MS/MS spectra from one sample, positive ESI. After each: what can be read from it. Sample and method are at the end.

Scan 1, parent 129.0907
over 33%: 55.0549 [C4H7+],69.0705 [C5H9+],71.0497 [C4H7O+],83.0860 [C6H11+],88.0760,111.0806 [C7H11O+]
8 to 33%: 59.0497 [C3H7O+],73.0653 [C4H9O+],111.1168,111.9684
Identity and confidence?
C7H13O2+; most likely C7H12O2 as [M+H]+. No structure assigned. (p = 0.90). RT = 1.0 min

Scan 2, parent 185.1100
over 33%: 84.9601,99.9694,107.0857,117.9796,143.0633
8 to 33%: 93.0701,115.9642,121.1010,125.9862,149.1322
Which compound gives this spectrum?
Losses from the precursor: C3H6 to 143.0633. Low-mass fragments fit 149.1322 C11H17+, 121.1010 C9H13+, 107.0857 C8H11+, 93.0701 C7H9+. No formula scored well. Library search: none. RT = 1.0 min

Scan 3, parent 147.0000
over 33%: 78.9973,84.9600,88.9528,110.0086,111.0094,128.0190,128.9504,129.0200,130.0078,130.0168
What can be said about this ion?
No formula scored well. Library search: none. RT = 1.0 min

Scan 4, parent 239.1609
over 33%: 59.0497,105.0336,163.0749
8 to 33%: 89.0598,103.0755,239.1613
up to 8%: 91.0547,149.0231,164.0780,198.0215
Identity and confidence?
Ion formula probably C12H24NaO3+. Another ion of the same compound would help confirm this. RT = 1.0 min

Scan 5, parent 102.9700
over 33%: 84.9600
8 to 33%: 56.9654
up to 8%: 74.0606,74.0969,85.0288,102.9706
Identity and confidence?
Likely inorganic or metal-containing ion. A better scan would help confirm this. (p = 0.78). RT = 1.0 min

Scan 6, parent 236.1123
over 33%: 159.0647 [C7H11O4+],191.0588
8 to 33%: 90.9767,101.0598 [C5H9O2+],113.9639,172.9431,174.0850,213.9230,218.1099,219.0554
What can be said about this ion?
[M+NH4]+ of C9H14O6; probably triacetin, CC(=O)OCC(COC(C)=O)OC(C)=O or a near isomer. (p = 0.73). RT = 1.0 min.
Structure candidates for C9H14O6 [M+NH4]+, most likely first: 0.37 triacetin, CC(=O)OCC(COC(C)=O)OC(C)=O | 0.07 1,1-diacetyloxypropan-2-yl acetate, CC(=O)OC(C)C(OC(C)=O)OC(C)=O | 0.56 none of these

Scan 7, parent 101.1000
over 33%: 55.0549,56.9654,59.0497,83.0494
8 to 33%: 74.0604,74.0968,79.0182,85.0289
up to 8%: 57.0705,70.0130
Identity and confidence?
No formula scored well. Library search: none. RT = 1.0 min

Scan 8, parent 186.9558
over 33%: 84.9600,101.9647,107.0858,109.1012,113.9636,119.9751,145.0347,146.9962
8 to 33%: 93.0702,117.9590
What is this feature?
Likely inorganic or metal-containing ion. A better scan would help confirm this. (p = 0.78). RT = 1.0 min

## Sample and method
Listed for the study as a whole: Bacteria, Fungi
Mass spectrometer: Q Exactive Plus
Setting: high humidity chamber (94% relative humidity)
Material: building material coupon swab
Project: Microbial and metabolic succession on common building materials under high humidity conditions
